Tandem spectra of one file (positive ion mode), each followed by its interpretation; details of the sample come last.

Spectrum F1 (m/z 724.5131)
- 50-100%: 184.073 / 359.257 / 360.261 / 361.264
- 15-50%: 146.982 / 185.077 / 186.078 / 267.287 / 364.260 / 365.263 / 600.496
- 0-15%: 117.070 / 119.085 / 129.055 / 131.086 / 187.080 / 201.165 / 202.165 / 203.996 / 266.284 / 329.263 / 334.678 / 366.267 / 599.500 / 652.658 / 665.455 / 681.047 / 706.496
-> Ion formula probably C41H73NO7P+. What was isolated is the M+2 isotope of that ion. (p = 0.74). RT 53.2 min.

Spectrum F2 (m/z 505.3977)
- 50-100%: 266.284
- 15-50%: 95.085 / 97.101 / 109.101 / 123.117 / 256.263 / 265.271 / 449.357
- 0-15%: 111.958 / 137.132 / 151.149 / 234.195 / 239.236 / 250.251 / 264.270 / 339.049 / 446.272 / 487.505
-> Ion formula probably C30H53N2O4+. A better scan would help confirm this. (p = 0.81). RT 52.4 min.
Fragment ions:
  95.085 C7H11+
  97.101 C7H13+
  109.101 C8H13+
  123.117 C9H15+
  137.132 C10H17+
  239.236 C16H31O+
  256.263 C16H34NO+
  266.284 C18H36N+

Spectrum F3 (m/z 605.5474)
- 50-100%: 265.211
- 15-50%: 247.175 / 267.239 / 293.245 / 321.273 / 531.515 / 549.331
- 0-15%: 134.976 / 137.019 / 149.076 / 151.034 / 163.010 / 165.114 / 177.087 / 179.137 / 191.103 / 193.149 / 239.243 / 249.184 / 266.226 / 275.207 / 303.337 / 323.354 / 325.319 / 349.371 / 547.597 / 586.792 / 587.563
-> Ion formula probably C39H73O4+. RT 52.6 min.

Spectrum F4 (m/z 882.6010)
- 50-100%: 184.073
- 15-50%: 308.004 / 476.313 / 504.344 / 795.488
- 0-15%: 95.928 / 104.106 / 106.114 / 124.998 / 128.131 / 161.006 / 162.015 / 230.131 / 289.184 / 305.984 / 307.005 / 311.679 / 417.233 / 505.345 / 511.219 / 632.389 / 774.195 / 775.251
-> Ion formula probably C45H89NO13P+. This ion alone may not settle the call. (p = 0.76). RT 52.6 min.
Fragment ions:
  184.073 C5H15NO4P+
  307.005 C6H12O12P+
  476.313 C24H47NO6P+
  504.344 C26H51NO6P+

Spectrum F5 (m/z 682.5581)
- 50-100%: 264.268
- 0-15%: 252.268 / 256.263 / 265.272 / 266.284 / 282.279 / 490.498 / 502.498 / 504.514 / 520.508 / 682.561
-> Likely the lipid HexCer 34:1;O2 (C40H77NO8, [M+H-H2O]+). (p = 0.81). RT 52.3 min.
Fragment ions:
  252.268 C17H34N+
  264.268 C18H34N+
  282.279 C18H36NO+
  504.514 C34H66NO+
  520.508 C34H66NO2+
  682.561 C40H76NO7+ precursor

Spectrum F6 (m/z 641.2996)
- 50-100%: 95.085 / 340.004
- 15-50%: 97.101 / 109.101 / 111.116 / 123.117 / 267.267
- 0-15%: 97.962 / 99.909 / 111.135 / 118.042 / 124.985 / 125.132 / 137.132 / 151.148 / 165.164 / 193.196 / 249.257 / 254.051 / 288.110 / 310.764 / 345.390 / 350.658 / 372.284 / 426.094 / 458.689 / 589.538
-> Low-mass fragments fit 151.148 C11H19+, 137.132 C10H17+, 123.117 C9H15+, 111.116 C8H15+, 109.101 C8H13+, 97.101 C7H13+, 95.085 C7H11+. No formula scored well. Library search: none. RT 52.9 min.

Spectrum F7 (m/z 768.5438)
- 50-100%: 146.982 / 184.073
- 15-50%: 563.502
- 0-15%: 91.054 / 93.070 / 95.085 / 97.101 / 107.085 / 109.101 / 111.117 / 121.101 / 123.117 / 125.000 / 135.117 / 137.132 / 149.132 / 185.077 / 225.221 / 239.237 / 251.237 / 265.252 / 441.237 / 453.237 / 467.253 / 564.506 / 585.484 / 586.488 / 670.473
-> Likely formula C41H80NO8P ([M+Na]+, ion C41H80NNaO8P+). Likely class: Glycerophospholipids. (p = 0.71). RT 53.8 min.
Fragment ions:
  95.085 C7H11+
  109.101 C8H13+
  146.982 C2H5NaO4P+
  585.484 C36H66NaO4+

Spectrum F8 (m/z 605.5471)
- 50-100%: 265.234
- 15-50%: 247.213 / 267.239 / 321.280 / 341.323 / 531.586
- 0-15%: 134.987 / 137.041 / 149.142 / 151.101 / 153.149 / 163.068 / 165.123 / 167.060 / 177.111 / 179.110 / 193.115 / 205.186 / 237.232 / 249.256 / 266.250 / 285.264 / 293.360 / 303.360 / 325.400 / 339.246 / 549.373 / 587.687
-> Ion formula C39H73O4+; adduct and structure open. A better scan would help confirm this. RT 53.7 min.

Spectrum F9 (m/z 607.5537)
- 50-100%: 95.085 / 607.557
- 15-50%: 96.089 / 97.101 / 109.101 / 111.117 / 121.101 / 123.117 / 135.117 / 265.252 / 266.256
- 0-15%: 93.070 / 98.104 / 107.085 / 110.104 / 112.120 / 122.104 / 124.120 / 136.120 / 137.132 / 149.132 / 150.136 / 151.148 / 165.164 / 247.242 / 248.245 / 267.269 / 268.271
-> Low-mass fragments fit 165.164 C12H21+, 151.148 C11H19+, 149.132 C11H17+, 137.132 C10H17+, 135.117 C10H15+, 123.117 C9H15+, 121.101 C9H13+, 111.117 C8H15+, 109.101 C8H13+, 107.085 C8H11+, 97.101 C7H13+, 95.085 C7H11+, 93.070 C7H9+. Tentative formulas, best first: C41H71N2O+ 0.20. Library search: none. RT 52.9 min.

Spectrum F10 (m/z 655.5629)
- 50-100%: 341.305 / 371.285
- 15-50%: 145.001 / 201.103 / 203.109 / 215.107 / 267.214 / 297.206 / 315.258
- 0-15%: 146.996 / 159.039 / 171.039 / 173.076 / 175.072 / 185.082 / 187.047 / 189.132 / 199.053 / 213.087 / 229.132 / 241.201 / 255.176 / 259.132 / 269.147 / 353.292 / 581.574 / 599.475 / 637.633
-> Ion formula C43H75O4+; adduct and structure open. A better scan would help confirm this. Much of the strong signal is not assigned to this ion. RT 52.8 min.

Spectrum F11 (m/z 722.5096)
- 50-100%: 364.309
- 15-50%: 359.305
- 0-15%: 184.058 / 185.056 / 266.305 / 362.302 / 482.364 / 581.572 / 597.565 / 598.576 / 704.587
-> Ion formula probably C41H73NO7P+. Likely class: Glycerophospholipids. A better scan would help confirm this. (p = 0.86). RT 53.1 min.

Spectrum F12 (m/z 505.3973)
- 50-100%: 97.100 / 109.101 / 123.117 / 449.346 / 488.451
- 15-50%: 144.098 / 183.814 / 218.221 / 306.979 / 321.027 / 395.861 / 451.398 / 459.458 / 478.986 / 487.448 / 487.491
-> Ion formula probably C30H53N2O4+. RT 53.4 min.

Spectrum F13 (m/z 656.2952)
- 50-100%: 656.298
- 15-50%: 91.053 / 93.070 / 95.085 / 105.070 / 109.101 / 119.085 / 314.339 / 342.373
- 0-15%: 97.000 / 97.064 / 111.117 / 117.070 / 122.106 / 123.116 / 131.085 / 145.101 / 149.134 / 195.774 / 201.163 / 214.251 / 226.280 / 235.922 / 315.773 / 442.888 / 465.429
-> Low-mass fragments fit 145.101 C11H13+, 131.085 C10H11+, 123.116 C9H15+, 119.085 C9H11+, 117.070 C9H9+, 111.117 C8H15+, 109.101 C8H13+, 105.070 C8H9+, 97.064 C6H9O+, 95.085 C7H11+, 93.070 C7H9+. No formula scored well. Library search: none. RT 51.9 min.

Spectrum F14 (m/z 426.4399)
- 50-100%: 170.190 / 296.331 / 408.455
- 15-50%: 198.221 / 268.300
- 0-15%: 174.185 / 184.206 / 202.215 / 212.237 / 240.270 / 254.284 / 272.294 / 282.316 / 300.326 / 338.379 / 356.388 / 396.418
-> Ion formula probably C26H56N3O+. (p = 0.62). RT 54.0 min.
Fragment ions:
  170.190 C11H24N+
  174.185 C10H24NO+
  184.206 C12H26N+
  198.221 C13H28N+
  212.237 C14H30N+
  254.284 C17H36N+
  268.300 C18H38N+
  282.316 C19H40N+
  296.331 C20H42N+
  300.326 C19H42NO+
  338.379 C23H48N+ loss of C3H8N2O
  356.388 C23H50NO+ loss of C3H6N2

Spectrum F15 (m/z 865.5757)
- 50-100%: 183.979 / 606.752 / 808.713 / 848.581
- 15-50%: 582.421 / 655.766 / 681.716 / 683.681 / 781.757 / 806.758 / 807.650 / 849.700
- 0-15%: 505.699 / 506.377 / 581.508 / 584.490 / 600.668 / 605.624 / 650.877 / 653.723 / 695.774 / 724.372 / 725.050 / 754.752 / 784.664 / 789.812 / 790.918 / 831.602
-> Ion formula probably C45H86O13P+. This ion alone may not settle the call. Much of the strong signal is not assigned to this ion. RT 52.9 min.

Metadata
Organism or sample type: Homo sapiens
Mass spectrometer: LTQ Orbitrap Velos
This injection: time: 18 hours; method: lipidomics, positive mode; material: Calu-3 2B4 cells; treatment: icMERS-CoV infection
Study: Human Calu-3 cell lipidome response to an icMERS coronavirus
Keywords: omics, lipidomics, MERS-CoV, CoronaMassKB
